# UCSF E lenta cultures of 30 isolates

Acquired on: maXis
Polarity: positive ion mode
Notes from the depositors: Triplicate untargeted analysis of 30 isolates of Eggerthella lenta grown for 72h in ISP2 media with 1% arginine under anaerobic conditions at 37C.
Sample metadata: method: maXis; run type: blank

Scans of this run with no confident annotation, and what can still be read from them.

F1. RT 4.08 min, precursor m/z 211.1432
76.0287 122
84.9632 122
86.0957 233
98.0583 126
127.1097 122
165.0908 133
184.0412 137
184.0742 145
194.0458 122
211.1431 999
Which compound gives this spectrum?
Small ions: 86.0957 C5H12N+. No confident formula. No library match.

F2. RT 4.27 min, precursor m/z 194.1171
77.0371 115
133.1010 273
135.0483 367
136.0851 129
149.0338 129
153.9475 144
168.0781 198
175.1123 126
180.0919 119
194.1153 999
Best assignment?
Small ions: 133.1010 C10H13+. No confident formula. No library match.

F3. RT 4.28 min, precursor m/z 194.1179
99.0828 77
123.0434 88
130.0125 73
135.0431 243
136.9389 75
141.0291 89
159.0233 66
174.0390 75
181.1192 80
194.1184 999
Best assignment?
Ion formula C11H16NO2+; adduct and structure open. A better scan would help confirm this.

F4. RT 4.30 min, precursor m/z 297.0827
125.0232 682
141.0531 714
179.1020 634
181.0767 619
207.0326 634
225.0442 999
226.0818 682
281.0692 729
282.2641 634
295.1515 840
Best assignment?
Reads as siloxane background ion. A better scan would help confirm this. Confidence 0.93.

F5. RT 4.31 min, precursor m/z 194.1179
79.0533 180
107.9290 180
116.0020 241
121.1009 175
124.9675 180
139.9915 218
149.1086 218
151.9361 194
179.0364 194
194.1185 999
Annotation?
Ion formula probably C11H16NO2+. A better scan would help confirm this. Much of the strong signal is not assigned to this ion.

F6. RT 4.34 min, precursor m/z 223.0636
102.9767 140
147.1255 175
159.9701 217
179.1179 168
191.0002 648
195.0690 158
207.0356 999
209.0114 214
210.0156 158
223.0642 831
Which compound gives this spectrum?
Precursor loses CO to 195.0690. No confident formula. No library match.

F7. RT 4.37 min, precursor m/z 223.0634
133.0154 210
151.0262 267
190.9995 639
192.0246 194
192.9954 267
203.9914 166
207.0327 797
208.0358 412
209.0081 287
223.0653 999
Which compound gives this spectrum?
No confident formula. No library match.

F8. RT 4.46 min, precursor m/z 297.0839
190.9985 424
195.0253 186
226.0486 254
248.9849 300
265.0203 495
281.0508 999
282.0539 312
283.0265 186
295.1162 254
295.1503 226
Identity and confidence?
Reads as siloxane background ion. A better scan would help confirm this. Confidence 0.93.

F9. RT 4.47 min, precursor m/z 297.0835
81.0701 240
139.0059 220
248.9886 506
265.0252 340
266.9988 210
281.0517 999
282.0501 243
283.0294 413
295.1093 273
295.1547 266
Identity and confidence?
Reads as siloxane background ion. A better scan would help confirm this. Confidence 0.93.

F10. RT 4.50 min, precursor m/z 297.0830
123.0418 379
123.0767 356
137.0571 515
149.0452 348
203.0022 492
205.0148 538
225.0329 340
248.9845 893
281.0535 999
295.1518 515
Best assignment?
Ion formula probably C12H13F3N2NaO2+. Much of the strong signal is not assigned to this ion.

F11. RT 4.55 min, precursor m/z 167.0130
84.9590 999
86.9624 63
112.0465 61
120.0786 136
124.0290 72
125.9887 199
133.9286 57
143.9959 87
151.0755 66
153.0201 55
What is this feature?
Reads as inorganic or metal-containing ion. Confidence 0.80.

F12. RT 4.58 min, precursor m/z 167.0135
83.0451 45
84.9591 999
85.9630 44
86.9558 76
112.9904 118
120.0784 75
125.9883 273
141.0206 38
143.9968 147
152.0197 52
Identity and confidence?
Likely manganese adduct ion: MnC6H10NO+. Confidence 0.63.

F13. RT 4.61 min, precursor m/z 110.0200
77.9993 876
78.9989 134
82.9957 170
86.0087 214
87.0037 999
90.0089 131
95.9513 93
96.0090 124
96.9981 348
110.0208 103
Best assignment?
Likely magnesium adduct ion: MgC2H7O2Na+. A better scan would help confirm this. Confidence 0.80.

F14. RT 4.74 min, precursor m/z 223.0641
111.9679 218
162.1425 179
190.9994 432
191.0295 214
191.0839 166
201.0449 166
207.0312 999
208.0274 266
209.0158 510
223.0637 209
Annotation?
No confident formula. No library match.

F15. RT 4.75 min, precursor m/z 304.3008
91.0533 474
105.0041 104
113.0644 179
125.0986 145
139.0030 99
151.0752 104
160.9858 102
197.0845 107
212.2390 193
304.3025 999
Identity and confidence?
Ion formula probably C21H38N+.

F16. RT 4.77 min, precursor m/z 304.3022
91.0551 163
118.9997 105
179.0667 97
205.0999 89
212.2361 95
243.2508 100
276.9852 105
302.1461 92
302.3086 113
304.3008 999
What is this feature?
Ion formula C21H38N+; adduct and structure open. A better scan would help confirm this.

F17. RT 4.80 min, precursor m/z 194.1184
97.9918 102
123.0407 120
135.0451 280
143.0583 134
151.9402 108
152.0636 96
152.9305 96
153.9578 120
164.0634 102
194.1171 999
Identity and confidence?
Ion formula probably C11H16NO2+.

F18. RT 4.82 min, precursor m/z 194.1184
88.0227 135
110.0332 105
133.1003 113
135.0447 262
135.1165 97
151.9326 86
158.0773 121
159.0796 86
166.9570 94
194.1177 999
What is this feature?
Ion formula probably C11H16NO2+.

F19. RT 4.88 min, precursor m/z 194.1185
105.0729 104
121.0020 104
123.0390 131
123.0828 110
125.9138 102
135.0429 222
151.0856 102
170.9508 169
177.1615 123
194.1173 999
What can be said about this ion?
Ion formula C11H16NO2+; adduct and structure open. A better scan would help confirm this.

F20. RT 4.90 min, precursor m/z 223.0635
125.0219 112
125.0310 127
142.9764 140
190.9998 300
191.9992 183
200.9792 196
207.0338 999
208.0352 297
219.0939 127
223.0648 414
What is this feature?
No confident formula. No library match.

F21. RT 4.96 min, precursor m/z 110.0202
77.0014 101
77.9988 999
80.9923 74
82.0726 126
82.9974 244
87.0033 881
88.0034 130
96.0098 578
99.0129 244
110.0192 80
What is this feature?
Likely magnesium adduct ion: MgC2H7O2Na+. Confidence 0.81.

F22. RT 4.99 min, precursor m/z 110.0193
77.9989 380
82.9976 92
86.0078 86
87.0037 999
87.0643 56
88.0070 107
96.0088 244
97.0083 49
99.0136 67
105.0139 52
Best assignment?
Likely magnesium adduct ion: MgC2H7O2Na+. Confidence 0.81.

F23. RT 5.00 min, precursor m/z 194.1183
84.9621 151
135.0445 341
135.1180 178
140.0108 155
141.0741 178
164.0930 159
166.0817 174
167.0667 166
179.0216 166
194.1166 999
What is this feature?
Ion formula probably C11H16NO2+.

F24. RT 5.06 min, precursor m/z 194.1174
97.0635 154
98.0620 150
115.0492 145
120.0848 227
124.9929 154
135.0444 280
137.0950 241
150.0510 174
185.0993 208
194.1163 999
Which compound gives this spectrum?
Precursor loses C3H9N to 135.0444. No confident formula. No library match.

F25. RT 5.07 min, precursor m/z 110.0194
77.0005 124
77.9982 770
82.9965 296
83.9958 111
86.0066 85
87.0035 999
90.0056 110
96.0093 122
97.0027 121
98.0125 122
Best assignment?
Likely magnesium adduct ion: MgC2H7O2Na+. A better scan would help confirm this. Confidence 0.80.

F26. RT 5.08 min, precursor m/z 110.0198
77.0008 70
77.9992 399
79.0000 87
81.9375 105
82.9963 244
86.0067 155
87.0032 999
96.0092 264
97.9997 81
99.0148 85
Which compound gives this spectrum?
Likely magnesium adduct ion: MgC2H7O2Na+. A better scan would help confirm this. Confidence 0.80.

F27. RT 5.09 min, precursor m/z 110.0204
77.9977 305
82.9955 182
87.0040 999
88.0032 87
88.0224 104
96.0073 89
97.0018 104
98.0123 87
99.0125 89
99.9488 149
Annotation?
Likely magnesium adduct ion: MgC2H7O2Na+. Confidence 0.81.

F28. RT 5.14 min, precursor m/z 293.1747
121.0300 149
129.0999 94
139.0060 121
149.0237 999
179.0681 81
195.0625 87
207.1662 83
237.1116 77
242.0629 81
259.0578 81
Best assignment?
Likely formula C17H24O4 ([M+H]+, ion C17H25O4+). Confidence 0.80.
Possible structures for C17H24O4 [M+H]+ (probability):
  monoisononyl phthalate, CC(C)CCCCCCOC(=O)c1ccccc1C(=O)O, p=4%
  CCOC(=O)c1ccccc1C(=O)OC(C(C)C)C(C)C, p=3%
  1-O-ethyl 2-O-heptan-4-yl benzene-1,2-dicarboxylate, CCCC(CCC)OC(=O)c1ccccc1C(=O)OCC, p=3%
  other, p=90%
Peak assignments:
  149.0237 = C8H5O3+
  237.1116 = C13H17O4+ (loss of C4H8)

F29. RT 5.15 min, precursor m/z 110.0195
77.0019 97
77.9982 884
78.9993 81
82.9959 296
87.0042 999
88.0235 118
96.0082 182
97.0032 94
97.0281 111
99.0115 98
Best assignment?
Likely magnesium adduct ion: MgC2H7O2Na+. Confidence 0.81.

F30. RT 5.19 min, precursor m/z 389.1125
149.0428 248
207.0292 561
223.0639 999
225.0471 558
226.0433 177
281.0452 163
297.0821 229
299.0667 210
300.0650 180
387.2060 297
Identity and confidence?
Ion formula probably C20H16F3N2O3+. Confidence 0.66.
Possible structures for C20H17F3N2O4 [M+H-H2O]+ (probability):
  floctafenine, O=C(OCC(O)CO)c1ccccc1Nc1ccnc2c(C(F)(F)F)cccc12, p=25%
  other, p=75%
Peak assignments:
  207.0292 = C11H4F3N+•
  281.0452 = C17H6F3N+•
  299.0667 = C18H10F3O+ (loss of C2H6N2O2)
  300.0650 = C17H9F3NO+ (loss of C3H7NO2)

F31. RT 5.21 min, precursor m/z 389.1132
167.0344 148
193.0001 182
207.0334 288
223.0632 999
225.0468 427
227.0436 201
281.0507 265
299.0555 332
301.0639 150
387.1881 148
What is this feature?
Ion formula probably C20H16F3N2O3+. A better scan would help confirm this. Confidence 0.80.
Possible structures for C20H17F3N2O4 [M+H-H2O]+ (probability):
  floctafenine, O=C(OCC(O)CO)c1ccccc1Nc1ccnc2c(C(F)(F)F)cccc12, p=17%
  other, p=83%
Peak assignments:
  207.0334 = C10H6FNO3+•
  227.0436 = C10H6F3N2O+

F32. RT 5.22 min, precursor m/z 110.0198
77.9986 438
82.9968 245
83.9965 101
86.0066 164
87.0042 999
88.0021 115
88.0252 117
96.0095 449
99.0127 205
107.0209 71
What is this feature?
Likely magnesium adduct ion: MgC2H7O2Na+. Confidence 0.81.

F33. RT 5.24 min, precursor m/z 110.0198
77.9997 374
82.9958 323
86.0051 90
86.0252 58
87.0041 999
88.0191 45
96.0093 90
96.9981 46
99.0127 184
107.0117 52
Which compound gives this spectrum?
Likely magnesium adduct ion: MgC2H7O2Na+. Confidence 0.81.

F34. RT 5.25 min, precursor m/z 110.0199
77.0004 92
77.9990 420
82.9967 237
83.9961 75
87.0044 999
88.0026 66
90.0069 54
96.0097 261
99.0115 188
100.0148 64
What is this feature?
Likely magnesium adduct ion: MgC2H7O2Na+. Confidence 0.81.
